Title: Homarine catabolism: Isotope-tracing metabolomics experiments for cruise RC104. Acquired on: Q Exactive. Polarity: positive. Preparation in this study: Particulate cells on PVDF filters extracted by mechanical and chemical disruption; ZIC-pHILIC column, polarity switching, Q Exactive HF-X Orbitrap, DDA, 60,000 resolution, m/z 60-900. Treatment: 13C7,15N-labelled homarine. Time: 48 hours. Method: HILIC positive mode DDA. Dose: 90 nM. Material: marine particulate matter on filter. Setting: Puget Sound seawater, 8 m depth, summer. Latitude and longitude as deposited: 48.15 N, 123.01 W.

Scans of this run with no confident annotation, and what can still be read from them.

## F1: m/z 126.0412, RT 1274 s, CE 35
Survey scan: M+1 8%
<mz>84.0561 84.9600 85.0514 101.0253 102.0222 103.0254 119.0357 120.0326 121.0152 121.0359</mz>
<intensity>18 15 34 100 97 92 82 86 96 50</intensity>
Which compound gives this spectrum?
No annotation.

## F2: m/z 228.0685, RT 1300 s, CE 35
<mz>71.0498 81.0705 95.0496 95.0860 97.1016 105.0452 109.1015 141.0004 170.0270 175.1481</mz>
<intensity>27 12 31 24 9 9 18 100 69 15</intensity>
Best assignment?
Ion C10H14NO3S+, likely [M+H]+ of C10H13NO3S; structure open. Likely class: Benzene and substituted derivatives. The spectrum may be mixed.
Possible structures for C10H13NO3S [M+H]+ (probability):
  N-(3-oxobutyl)benzenesulfonamide, CC(=O)CCNS(=O)(=O)c1ccccc1, p=16%
  other, p=84%
Peaks:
  m/z 170.0270 C7H8NO2S+ loss of C3H6O
  m/z 141.0004 C6H5O2S+ loss of C4H9NO
  m/z 109.1015 C8H13+
  m/z 97.1016 C7H13+
  m/z 95.0860 C7H11+
  m/z 95.0496 C6H7O+
  m/z 81.0705 C6H9+
  m/z 71.0498 C4H7O+

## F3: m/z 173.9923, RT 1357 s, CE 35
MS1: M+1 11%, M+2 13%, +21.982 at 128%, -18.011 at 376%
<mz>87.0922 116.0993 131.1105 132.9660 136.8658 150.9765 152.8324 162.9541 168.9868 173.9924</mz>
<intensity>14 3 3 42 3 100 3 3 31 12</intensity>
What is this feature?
Likely inorganic or metal-containing ion.

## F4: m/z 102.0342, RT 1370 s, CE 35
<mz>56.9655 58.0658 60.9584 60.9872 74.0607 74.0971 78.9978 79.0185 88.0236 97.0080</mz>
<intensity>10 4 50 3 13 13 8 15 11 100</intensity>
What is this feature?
Not annotated. The spectrum may be mixed.

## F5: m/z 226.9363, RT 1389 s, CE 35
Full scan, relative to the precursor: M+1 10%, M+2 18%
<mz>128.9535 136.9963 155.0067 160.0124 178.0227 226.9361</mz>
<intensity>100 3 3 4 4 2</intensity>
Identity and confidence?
Likely inorganic or metal-containing ion.

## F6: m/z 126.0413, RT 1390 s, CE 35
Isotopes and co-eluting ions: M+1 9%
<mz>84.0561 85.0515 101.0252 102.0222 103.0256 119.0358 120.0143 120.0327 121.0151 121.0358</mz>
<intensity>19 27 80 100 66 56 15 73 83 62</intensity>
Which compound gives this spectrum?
Not annotated.

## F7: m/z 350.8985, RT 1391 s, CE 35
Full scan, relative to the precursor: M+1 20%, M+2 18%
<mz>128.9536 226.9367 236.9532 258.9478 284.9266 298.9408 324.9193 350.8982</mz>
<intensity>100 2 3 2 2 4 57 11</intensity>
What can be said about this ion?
Likely inorganic or metal-containing ion.

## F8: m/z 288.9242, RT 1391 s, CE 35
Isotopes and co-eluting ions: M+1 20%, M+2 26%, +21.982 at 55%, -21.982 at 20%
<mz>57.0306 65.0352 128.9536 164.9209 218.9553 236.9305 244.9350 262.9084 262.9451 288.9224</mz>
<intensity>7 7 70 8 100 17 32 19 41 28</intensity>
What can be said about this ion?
Likely inorganic or metal-containing ion.

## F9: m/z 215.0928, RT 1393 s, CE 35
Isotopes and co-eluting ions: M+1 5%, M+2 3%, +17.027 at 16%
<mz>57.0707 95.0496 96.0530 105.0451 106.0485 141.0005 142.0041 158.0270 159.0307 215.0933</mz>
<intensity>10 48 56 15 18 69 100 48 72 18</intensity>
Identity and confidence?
Precursor loses C4H8 to 159.0307. Small ions: 105.0451 C6H5N2+, 95.0496 C6H7O+.

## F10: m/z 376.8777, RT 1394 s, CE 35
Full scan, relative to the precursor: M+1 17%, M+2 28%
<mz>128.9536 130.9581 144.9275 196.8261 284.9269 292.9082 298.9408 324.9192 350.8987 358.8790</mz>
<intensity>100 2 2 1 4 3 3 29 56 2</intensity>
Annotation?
Likely inorganic or metal-containing ion.

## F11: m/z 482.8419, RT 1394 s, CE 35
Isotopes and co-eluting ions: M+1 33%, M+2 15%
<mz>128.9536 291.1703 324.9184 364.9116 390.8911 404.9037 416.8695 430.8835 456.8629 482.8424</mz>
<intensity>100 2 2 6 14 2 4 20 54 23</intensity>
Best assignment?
Likely inorganic or metal-containing ion.

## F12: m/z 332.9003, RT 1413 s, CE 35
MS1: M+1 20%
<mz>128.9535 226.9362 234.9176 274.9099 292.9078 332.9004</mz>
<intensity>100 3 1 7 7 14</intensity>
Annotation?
Likely inorganic or metal-containing ion.

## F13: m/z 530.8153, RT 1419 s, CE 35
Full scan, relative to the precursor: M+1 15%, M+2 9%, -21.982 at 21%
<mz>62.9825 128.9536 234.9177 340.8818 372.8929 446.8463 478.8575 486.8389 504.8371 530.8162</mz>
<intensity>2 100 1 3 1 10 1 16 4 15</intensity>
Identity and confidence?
Likely inorganic or metal-containing ion.

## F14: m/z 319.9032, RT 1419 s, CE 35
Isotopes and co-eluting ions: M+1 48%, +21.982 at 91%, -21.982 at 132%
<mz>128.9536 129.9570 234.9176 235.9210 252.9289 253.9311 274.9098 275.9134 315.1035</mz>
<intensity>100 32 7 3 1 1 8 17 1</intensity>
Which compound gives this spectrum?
Likely inorganic or metal-containing ion.

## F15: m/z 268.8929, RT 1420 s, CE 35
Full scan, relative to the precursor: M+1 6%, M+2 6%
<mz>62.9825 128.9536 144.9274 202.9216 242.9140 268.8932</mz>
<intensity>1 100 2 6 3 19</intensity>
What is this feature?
Likely inorganic or metal-containing ion.

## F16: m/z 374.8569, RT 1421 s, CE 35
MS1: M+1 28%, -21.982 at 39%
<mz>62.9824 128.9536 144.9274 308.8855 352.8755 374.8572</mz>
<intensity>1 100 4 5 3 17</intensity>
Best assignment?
Likely inorganic or metal-containing ion.

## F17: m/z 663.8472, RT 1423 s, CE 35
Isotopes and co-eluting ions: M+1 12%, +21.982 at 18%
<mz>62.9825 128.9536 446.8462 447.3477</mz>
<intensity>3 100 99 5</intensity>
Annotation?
Likely inorganic or metal-containing ion.

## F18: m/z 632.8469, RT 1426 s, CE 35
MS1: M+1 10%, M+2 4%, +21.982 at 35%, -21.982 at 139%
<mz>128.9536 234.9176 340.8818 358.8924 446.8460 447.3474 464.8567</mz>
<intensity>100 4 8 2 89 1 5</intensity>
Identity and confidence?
Likely inorganic or metal-containing ion.

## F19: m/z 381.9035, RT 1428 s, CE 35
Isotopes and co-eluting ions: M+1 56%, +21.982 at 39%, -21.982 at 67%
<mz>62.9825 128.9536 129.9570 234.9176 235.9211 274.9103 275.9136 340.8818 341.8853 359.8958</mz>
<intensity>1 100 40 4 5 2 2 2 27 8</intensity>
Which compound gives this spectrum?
Likely inorganic or metal-containing ion.

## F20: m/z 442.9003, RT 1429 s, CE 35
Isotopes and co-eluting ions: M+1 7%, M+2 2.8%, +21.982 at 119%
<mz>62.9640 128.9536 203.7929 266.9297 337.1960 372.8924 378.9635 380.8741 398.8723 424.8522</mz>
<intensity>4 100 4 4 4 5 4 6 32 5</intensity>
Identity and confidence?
Likely inorganic or metal-containing ion.

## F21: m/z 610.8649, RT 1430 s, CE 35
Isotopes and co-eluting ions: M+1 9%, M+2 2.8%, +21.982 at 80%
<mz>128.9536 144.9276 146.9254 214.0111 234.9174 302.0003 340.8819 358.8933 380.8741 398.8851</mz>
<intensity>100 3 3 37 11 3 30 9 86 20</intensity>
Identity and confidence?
Likely inorganic or metal-containing ion.

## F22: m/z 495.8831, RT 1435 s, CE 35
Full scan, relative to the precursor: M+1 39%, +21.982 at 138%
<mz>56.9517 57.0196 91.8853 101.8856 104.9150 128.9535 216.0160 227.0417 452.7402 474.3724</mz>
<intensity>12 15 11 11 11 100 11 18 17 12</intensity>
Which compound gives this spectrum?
Likely inorganic or metal-containing ion.

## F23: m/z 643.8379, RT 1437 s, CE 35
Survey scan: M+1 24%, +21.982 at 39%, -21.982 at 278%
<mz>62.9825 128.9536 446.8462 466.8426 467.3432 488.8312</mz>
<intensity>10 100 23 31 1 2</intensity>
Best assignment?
Likely inorganic or metal-containing ion.

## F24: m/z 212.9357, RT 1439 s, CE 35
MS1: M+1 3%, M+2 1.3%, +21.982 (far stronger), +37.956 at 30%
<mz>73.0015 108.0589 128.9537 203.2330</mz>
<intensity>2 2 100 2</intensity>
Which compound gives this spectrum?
Likely inorganic or metal-containing ion.

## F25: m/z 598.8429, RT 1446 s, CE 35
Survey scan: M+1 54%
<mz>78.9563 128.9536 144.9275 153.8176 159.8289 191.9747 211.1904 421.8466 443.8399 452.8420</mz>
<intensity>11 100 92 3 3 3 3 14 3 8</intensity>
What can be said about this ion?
Likely inorganic or metal-containing ion.

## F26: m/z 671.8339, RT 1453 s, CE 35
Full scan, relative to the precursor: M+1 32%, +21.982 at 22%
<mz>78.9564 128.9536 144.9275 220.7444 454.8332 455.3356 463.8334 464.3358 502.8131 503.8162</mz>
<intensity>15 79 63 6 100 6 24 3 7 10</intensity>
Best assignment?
Likely inorganic or metal-containing ion.

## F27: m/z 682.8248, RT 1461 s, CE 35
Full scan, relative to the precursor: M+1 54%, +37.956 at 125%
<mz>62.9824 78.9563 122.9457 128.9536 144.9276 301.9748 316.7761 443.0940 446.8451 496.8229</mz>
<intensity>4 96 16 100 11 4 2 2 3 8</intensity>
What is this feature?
Likely inorganic or metal-containing ion.

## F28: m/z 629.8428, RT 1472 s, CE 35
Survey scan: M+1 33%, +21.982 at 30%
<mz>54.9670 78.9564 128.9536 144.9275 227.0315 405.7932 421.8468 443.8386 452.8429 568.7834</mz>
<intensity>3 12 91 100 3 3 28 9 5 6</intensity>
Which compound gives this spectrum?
Likely inorganic or metal-containing ion.

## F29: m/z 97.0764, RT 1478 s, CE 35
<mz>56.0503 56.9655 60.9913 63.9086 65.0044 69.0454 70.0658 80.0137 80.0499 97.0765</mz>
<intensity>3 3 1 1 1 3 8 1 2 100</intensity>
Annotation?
Precursor loses NH3 to 80.0499, HCN to 70.0658, C2H4 to 69.0454. Small ions: 80.0499 C5H6N+, 69.0454 C3H5N2+.

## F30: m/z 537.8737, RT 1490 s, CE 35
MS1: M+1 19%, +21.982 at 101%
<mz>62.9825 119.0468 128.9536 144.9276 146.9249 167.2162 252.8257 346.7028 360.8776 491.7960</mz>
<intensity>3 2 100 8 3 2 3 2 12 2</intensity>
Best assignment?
Likely inorganic or metal-containing ion.

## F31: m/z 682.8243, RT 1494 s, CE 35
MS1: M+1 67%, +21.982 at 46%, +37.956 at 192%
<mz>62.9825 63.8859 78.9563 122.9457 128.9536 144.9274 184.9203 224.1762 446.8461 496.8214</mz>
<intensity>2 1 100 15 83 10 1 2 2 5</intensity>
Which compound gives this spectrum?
Likely inorganic or metal-containing ion.

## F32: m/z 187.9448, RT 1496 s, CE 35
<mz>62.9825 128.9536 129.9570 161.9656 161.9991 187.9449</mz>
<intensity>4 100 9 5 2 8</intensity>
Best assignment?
Likely inorganic or metal-containing ion.

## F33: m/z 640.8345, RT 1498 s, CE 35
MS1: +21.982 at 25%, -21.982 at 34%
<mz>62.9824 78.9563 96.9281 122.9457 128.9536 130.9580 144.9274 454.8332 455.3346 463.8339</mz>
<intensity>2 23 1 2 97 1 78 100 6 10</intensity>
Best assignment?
Likely inorganic or metal-containing ion.
